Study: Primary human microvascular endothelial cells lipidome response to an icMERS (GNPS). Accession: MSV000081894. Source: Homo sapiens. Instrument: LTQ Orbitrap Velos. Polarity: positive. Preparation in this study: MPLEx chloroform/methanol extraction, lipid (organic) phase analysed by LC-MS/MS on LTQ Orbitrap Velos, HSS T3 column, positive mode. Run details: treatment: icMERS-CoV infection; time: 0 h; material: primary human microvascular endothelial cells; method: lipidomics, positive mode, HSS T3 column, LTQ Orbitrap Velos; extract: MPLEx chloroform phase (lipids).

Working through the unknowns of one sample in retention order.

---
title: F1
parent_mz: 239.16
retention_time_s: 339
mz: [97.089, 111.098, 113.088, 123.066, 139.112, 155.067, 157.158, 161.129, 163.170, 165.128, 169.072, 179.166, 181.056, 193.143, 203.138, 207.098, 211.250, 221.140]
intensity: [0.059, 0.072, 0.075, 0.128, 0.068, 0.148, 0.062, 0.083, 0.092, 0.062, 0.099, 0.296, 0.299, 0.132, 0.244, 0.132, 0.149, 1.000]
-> Fragments with one fitting formula: 157.158 C10H21O+.

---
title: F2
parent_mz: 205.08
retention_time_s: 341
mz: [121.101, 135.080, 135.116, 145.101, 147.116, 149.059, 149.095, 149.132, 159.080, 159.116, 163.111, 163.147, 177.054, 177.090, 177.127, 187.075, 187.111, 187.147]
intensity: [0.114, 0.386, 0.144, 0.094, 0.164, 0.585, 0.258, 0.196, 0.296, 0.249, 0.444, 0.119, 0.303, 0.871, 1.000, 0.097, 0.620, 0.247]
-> Fragments with one fitting formula: 145.101 C11H13+.

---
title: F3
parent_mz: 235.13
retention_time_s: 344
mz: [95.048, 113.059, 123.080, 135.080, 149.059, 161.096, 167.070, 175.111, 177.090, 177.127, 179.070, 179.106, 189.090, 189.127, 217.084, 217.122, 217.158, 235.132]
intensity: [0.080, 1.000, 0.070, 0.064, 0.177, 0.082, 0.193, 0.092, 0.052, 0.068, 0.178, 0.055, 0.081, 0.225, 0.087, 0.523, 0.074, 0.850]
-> Not annotated.

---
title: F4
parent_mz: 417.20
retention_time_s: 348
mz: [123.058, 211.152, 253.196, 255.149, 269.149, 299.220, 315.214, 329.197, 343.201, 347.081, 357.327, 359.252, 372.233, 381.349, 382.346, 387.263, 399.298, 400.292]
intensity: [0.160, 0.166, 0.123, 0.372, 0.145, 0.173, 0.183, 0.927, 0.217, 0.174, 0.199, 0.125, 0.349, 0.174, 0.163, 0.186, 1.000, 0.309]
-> Unassigned.

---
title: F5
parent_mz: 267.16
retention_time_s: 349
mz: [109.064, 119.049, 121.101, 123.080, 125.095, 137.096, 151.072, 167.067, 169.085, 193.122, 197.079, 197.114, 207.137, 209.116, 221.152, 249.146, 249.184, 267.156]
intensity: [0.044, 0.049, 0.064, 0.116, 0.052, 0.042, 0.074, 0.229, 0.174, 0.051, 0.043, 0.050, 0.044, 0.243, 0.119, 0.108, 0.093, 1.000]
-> Fragments with one fitting formula: 137.096 C9H13O+, 121.101 C9H13+.

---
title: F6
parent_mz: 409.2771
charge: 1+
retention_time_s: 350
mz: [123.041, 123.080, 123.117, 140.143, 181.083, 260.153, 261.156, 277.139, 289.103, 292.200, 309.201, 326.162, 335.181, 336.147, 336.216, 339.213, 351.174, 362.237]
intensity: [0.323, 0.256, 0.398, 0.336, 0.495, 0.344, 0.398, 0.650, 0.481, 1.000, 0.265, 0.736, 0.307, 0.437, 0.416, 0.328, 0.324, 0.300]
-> Fragments with one fitting formula: 140.143 C9H18N+, 123.117 C9H15+.

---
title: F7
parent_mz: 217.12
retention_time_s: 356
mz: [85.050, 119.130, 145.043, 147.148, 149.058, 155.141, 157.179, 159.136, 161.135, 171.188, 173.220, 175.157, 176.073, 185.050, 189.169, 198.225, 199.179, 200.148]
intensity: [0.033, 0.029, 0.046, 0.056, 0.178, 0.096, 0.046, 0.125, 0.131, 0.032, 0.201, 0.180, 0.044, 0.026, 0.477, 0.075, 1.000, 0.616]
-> Unassigned.

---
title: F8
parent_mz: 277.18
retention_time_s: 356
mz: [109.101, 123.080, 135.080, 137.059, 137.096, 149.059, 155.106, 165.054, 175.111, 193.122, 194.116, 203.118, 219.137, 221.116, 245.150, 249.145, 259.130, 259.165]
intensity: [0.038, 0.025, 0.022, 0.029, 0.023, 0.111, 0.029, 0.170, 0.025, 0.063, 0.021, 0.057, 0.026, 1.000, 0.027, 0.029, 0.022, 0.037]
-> Not annotated.

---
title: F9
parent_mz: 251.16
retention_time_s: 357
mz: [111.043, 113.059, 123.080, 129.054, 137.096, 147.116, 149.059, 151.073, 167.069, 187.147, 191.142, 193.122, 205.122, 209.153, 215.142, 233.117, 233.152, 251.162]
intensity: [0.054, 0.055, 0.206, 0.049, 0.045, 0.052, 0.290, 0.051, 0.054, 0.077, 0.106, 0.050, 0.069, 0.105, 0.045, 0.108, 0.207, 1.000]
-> Unassigned.

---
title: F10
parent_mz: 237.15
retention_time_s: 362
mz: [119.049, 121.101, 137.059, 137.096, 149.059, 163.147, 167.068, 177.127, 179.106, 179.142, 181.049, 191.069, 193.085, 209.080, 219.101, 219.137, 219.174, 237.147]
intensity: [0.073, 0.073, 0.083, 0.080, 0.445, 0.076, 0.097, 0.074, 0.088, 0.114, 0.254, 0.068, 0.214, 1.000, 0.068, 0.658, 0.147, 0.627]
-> Fragments with one fitting formula: 137.096 C9H13O+, 121.101 C9H13+.

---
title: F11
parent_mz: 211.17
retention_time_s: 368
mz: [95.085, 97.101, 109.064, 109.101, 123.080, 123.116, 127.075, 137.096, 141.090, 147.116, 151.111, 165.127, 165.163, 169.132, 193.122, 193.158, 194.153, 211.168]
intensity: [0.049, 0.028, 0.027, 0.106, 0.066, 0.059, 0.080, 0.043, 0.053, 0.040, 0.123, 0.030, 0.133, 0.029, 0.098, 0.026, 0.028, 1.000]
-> Fragments with one fitting formula: 165.163 C12H21+, 123.116 C9H15+, 109.101 C8H13+, 97.101 C7H13+, 95.085 C7H11+.

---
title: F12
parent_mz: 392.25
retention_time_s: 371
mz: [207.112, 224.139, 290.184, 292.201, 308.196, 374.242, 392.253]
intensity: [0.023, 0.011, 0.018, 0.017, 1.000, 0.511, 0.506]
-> Not annotated.

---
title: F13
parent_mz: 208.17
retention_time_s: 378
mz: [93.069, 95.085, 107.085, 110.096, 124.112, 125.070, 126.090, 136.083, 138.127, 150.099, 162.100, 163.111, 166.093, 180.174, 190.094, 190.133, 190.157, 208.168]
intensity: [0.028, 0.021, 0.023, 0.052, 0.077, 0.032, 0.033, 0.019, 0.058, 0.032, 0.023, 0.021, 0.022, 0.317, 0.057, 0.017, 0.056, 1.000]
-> Fragments with one fitting formula: 163.111 C11H15O+, 138.127 C9H16N+, 124.112 C8H14N+, 110.096 C7H12N+, 107.085 C8H11+, 95.085 C7H11+, 93.069 C7H9+.

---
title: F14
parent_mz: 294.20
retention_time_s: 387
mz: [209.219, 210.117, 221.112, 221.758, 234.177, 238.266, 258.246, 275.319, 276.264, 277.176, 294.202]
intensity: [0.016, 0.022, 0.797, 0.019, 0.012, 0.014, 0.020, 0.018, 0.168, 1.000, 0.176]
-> No annotation.

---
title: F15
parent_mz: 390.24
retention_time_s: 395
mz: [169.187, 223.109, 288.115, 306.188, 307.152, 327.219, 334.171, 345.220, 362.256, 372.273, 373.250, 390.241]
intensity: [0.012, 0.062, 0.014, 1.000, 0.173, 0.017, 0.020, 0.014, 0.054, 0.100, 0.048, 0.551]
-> No annotation.
